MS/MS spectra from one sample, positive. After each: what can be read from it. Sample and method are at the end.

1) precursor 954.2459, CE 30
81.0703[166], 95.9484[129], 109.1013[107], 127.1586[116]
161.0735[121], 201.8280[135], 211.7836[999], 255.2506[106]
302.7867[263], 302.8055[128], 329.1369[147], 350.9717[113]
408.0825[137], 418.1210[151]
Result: Formula: undetermined. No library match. Eluted at 22.4 min.

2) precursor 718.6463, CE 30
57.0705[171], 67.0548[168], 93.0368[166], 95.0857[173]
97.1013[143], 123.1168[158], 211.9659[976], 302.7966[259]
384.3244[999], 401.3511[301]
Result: Formula: undetermined. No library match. Eluted at 22.4 min.

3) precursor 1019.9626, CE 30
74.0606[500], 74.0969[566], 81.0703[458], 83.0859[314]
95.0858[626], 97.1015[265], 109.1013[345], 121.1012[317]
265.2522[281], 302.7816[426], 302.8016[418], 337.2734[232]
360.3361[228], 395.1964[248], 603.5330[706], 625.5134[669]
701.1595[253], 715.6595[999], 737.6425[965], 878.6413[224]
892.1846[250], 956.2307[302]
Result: Formula: undetermined. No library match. The spectrum may be mixed. Eluted at 22.4 min.

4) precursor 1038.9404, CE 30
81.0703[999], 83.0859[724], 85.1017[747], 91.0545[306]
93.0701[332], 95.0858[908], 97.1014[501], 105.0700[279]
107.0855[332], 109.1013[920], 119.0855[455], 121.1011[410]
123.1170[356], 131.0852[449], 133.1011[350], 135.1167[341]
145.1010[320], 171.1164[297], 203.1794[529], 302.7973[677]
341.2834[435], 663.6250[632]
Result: Ion C67H124NO6+, likely [M+NH4]+ of C67H120O6; structure open. Class: Glycerolipids. Eluted at 22.4 min.

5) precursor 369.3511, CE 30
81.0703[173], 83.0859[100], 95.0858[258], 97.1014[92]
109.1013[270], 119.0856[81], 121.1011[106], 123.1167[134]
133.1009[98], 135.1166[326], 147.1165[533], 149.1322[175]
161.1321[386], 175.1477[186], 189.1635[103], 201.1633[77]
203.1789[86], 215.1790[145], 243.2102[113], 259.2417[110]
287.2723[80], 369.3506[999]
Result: Fragment formulas: 161.1321 C12H17+, 147.1165 C11H15+, 135.1166 C10H15+. Tentatively Cholesterol, CC(C)CCCC(C)C1CCC2C3CC=C4CC(O)CCC4(C)C3CCC12C or a related isomer (C27H46O, [M+H-H2O]+). Class: Steroids and steroid derivatives. Eluted at 22.4 min.
Candidates for C27H46O [M+H-H2O]+, with the chance of each: Cholesterol, CC(C)CCCC(C)C1CCC2C3CC=C4CC(O)CCC4(C)C3CCC12C 0.35; not listed 0.65

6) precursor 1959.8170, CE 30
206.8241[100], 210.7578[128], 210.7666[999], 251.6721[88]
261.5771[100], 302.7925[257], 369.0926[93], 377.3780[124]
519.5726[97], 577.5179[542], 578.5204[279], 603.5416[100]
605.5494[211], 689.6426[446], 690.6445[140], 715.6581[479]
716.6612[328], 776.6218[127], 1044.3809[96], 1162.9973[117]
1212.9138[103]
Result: The ion is C126H240NO12+. Another ion of the same compound would help confirm this. Some main peaks are unassigned, so the spectrum may be mixed. Eluted at 22.3 min.

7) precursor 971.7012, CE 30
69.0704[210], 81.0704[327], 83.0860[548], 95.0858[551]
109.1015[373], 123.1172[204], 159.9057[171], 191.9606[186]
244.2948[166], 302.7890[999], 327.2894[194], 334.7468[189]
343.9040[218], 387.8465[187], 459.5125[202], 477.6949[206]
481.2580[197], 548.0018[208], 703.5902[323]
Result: Formula: undetermined. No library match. Eluted at 22.4 min.

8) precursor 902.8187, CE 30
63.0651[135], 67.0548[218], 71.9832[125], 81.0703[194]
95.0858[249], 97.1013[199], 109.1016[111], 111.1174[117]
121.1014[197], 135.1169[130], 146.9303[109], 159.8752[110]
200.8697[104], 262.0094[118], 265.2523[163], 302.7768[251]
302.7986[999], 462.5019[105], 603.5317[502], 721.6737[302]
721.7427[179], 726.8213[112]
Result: Tentative composition C57H108NO6+. This scan alone may not settle the call. Eluted at 22.4 min.

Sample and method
Acquired on: Thermo Q Exactive HF-X Orbitrap
Method: data-dependent MS2, positive mode
Run type: pooled QC
Sample metadata: chromatography: Reversed phase; Thermo Accucore C30 (150 x 2.1mm,2.6um); material: Hep3B Cells
Study: Hep3B PNPLA3 wild type and PNPLA3(I148M) lipidomics
